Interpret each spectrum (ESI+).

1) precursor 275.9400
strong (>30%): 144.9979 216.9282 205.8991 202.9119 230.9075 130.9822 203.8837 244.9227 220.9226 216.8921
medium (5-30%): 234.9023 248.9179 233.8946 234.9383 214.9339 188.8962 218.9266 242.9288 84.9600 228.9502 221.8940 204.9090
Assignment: Reads as inorganic or metal-containing ion. RT 911 s.

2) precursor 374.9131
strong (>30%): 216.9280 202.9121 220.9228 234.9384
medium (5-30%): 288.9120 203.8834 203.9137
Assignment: Reads as inorganic or metal-containing ion. RT 912 s.

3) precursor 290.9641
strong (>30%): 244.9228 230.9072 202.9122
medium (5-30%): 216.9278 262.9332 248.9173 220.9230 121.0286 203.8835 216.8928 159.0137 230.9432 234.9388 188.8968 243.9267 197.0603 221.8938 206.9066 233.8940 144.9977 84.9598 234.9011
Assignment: Precursor loses C2H4 to 262.9332, C3H6 to 248.9173, C2H6O to 244.9228. Tentative formulas, best first: C11H9Cl2O3S+ (74% of fragment height). RT 912 s.

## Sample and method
Instrument: Q Exactive
Study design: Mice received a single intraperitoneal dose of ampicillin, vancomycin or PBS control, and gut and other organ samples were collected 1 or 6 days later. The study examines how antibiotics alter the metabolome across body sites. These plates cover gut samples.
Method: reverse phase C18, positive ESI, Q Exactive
Run type: blank
Title: ABX 3D Mouse Plates 1-16
